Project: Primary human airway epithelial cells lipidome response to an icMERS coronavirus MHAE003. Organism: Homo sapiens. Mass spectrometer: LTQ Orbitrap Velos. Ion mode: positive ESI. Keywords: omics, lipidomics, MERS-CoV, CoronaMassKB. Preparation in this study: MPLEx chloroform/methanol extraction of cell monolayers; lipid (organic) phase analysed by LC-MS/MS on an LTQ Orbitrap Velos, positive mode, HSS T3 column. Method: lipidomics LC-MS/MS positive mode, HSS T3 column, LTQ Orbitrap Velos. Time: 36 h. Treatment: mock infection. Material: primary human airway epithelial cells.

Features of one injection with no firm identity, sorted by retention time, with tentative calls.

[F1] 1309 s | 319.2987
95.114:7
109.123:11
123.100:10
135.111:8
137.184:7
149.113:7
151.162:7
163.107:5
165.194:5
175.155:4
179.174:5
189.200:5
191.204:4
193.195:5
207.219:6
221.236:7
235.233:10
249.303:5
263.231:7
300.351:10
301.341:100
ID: Composition C22H39O+; not identified further. This scan alone may not settle the call. Some main peaks are unassigned, so the spectrum may be mixed.

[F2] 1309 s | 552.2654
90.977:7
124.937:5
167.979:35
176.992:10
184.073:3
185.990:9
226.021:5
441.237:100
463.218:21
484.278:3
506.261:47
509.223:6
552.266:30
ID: Mass differences fit CH2O2 to 506.261. Ranked ion formulas (unconfirmed): C25H43KN3O8+ 0.15. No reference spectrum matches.

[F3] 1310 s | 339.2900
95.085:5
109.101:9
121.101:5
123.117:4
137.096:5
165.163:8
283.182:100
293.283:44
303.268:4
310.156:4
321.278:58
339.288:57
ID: Likely formula C21H38O3 ([M+H]+, ion C21H39O3+). (p = 0.74).
Peak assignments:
  95.085 C7H11+
  109.101 C8H13+
  121.101 C9H13+
  137.096 C9H13O+
  165.163 C12H21+
  293.283 C20H37O+ (loss of CH2O2)
  321.278 C21H37O2+ (loss of H2O)
  339.288 C21H39O3+ precursor

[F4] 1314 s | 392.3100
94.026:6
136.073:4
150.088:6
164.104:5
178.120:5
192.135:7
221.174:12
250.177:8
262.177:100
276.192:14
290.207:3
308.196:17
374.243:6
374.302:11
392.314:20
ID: Mass differences fit H2O to 374.302. Ranked ion formulas (unconfirmed): C19H42N3O5+ 0.76. If right, neutral C19H41N3O5, [M+H]+. Assuming C19H42N3O5+: main product ions: 374.302 C19H40N3O4+, 221.174 C11H25O4+. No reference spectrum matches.

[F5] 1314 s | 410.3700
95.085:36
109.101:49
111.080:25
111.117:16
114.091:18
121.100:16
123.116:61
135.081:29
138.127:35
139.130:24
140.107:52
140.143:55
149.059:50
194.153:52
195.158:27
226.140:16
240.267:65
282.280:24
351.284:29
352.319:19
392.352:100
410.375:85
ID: Small ions: 140.143 C9H18N+, 138.127 C9H16N+, 135.081 C9H11O+, 123.116 C9H15+, 111.117 C8H15+, 109.101 C8H13+, 95.085 C7H11+. No confident formula. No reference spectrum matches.

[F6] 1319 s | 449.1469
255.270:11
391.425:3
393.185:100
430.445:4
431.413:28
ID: Ion formula probably C19H31O8P2+. This scan alone may not settle the call. Some main peaks are unassigned, so the spectrum may be mixed.

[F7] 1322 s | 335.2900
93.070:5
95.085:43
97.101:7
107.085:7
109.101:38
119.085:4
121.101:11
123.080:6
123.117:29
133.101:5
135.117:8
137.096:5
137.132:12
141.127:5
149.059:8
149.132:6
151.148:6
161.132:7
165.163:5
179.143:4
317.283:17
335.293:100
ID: Ion formula probably C22H39O2+. (p = 0.80).
Peak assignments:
  93.070 C7H9+
  95.085 C7H11+
  97.101 C7H13+
  107.085 C8H11+
  109.101 C8H13+
  119.085 C9H11+
  121.101 C9H13+
  123.080 C8H11O+
  123.117 C9H15+
  133.101 C10H13+
  135.117 C10H15+
  137.096 C9H13O+
  137.132 C10H17+
  141.127 C9H17O+
  149.132 C11H17+
  151.148 C11H19+
  161.132 C12H17+
  165.163 C12H21+
  179.143 C12H19O+
  317.283 C22H37O+ (loss of H2O)
  335.293 C22H39O2+ precursor

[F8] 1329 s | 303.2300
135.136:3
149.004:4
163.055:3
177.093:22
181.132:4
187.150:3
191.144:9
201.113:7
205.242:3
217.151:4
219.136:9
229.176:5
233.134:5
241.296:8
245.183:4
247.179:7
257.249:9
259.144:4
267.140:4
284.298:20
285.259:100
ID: Ion formula probably C20H31O2+. This scan alone may not settle the call. Some main peaks are unassigned, so the spectrum may be mixed.

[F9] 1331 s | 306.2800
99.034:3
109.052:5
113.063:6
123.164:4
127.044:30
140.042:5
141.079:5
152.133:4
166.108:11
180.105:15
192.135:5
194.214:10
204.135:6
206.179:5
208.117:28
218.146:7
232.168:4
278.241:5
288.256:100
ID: Composition C20H36NO+; not identified further. This scan alone may not settle the call. Some main peaks are unassigned, so the spectrum may be mixed.

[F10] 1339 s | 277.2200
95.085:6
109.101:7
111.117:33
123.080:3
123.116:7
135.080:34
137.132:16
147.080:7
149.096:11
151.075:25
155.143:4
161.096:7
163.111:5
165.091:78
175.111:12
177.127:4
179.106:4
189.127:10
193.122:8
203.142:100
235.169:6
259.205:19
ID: No confident formula. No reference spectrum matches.

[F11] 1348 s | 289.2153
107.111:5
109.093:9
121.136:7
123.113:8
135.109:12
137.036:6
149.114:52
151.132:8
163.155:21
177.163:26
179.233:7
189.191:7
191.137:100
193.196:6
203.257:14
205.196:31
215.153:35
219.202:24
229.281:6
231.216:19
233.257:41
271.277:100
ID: Composition C19H29O2+; not identified further. This scan alone may not settle the call. Some main peaks are unassigned, so the spectrum may be mixed.

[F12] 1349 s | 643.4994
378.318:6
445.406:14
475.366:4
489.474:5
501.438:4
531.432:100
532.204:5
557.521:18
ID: Reads as inorganic or metal-containing ion. This scan alone may not settle the call. (p = 0.68)

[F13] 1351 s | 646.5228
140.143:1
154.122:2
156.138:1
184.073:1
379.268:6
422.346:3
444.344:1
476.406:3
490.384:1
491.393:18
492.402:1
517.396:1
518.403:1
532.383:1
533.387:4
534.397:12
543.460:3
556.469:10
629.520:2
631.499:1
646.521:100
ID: Ranked ion formulas (unconfirmed): C36H72NO8+ 0.35. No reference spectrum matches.

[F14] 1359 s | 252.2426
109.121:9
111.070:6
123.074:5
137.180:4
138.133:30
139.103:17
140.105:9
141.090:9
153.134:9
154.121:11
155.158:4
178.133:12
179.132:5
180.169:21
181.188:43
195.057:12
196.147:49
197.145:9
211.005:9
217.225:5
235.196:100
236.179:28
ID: Composition C15H30N3+; not identified further. This scan alone may not settle the call. Some main peaks are unassigned, so the spectrum may be mixed.

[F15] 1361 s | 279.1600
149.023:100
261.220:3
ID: Tentatively Dibutyl phthalate, CCCCOC(=O)c1ccccc1C(=O)OCCCC or a related isomer (C16H22O4, [M+H]+). Likely class: Benzene and substituted derivatives. (p = 0.51).
Peak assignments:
  149.023 C8H5O3+
Chance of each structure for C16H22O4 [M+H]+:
  Dibutyl phthalate, CCCCOC(=O)c1ccccc1C(=O)OCCCC, p=0.51
  Diisobutyl phthalate, CC(C)COC(=O)c1ccccc1C(=O)OCC(C)C, p=0.07
  MEHP, CCCCC(CC)COC(=O)c1ccccc1C(=O)O, p=0.05
  not listed, p=0.37

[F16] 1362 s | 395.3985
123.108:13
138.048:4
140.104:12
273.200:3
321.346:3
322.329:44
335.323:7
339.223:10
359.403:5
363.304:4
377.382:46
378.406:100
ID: Composition C25H51N2O+; not identified further. This scan alone may not settle the call. Some main peaks are unassigned, so the spectrum may be mixed.

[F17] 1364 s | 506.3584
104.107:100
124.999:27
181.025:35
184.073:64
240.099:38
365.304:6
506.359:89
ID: Tentatively the lipid LPC O-18:2 (C26H52NO6P, [M+H]+). (p = 0.50).
Peak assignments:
  104.107 C5H14NO+
  124.999 C2H6O4P+
  181.025 C5H10O5P+
  184.073 C5H15NO4P+
  240.099 C8H19NO5P+
  365.304 C23H41O3+
  506.359 C26H53NO6P+ precursor

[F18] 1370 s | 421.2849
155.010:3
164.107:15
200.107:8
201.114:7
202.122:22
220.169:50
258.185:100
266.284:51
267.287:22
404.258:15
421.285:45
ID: Mass differences fit NH3 to 404.258. Ranked ion formulas (unconfirmed): C24H41N2O2S+ 0.13. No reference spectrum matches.

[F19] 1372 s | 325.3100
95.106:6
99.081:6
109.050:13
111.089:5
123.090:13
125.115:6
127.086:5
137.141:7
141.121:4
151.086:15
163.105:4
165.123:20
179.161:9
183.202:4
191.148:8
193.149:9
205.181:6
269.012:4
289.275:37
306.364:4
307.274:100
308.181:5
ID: Composition C21H41O2+; not identified further. This scan alone may not settle the call. Some main peaks are unassigned, so the spectrum may be mixed.

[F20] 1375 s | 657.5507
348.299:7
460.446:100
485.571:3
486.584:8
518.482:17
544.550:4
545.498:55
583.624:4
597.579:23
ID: Reads as inorganic or metal-containing ion. This scan alone may not settle the call. (p = 0.75)

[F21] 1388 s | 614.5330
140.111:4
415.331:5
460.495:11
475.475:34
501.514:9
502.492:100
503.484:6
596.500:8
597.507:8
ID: Reads as inorganic or metal-containing ion. This scan alone may not settle the call. (p = 0.78)

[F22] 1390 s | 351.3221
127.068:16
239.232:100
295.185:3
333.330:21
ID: Ion formula probably C19H39N6+. This scan alone may not settle the call. Some main peaks are unassigned, so the spectrum may be mixed.
